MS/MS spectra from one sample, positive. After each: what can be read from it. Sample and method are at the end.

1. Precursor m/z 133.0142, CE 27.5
133.014 [7109] = C5H9S2+ (precursor)
131.086 [570]
123.079 [490]
118.078 [670]
117.070 [680]
115.055 [650]
113.030 [260]
112.914 [120]
112.022 [310]
105.070 [7432]
104.983 [440] = C3H5S2+
103.055 [560]
100.035 [940]
99.027 [10000] = C5H7S+
97.011 [500] = C5H5S+
95.050 [260]
93.070 [450]
91.055 [2280]
90.968 [150]
87.027 [6499] = C4H7S+
85.011 [2440] = C4H5S+
79.055 [810]
78.968 [1370] = CH3S2+
77.039 [210]
73.011 [2300] = C3H5S+
69.071 [9219] = C5H9+
68.063 [830]
67.055 [2050] = C5H7+
66.047 [150]
65.039 [4709] = C5H5+
62.983 [120]
61.012 [360]
59.967 [130]
58.996 [2791] = C2H3S+
55.055 [1610] = C4H7+
53.039 [600] = C4H5+
Assignment: Ion C5H9S2+, likely [M+H]+ of C5H8S2; structure open. Confidence 0.82.
Possible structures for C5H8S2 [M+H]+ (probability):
- 4,7-dihydro-3H-dithiepine, C1=CCSSCC1: 0.05
- 4-methyl-3,6-dihydrodithiine, CC1=CCSSC1: 0.05
- something else: 0.90

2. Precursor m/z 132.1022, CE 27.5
86.097 [10000] = C5H12N+
69.071 [420] = C5H9+
Assignment: [M+H]+ of C6H13NO2; a weak lead is Isoleucine, CCC(C)C(N)C(=O)O or something close to it. Likely class: Carboxylic acids and derivatives. Confidence 0.53.
Possible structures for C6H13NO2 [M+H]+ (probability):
- Isoleucine, CCC(C)C(N)C(=O)O: 0.53
- Leucine, CC(C)CC(N)C(=O)O: 0.09
- Norleucine, CCCCC(N)C(=O)O: 0.03
- something else: 0.35

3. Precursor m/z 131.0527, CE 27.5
131.053 [6792] = C6H11OS+ (precursor)
129.070 [510]
116.063 [790]
113.080 [2440]
113.042 [9492] = C6H9S+
103.054 [1600]
103.038 [2410]
98.019 [2100]
97.065 [2959] = C6H9O+
97.011 [760] = C5H5S+
96.058 [1140]
95.050 [790] = C6H7O+
91.055 [3411]
89.006 [2061] = C3H5OS+
86.097 [690]
85.085 [1700]
85.048 [770]
85.011 [500] = C4H5S+
84.082 [540]
79.055 [3259] = C6H7+
73.011 [1510] = C3H5S+
70.038 [1030]
69.983 [940]
69.071 [10000] = C5H9+
69.034 [650] = C4H5O+
67.055 [1591] = C5H7+
65.994 [1360]
65.040 [400] = C5H5+
64.987 [940]
63.999 [2991]
62.991 [2170] = CH3OS+
61.012 [4141] = C2H5S+
60.992 [1949]
58.996 [960] = C2H3S+
57.034 [1470] = C3H5O+
53.040 [520] = C4H5+
Assignment: Ion C6H11OS+, likely [M+H]+ of C6H10OS; structure open. Confidence 0.90.

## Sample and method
Organism listed for the study: Allium macrostemon
MS platform: Q Exactive
Project: Reference metabolome of Allium macrostemon, several tissues, redundant spectra removed
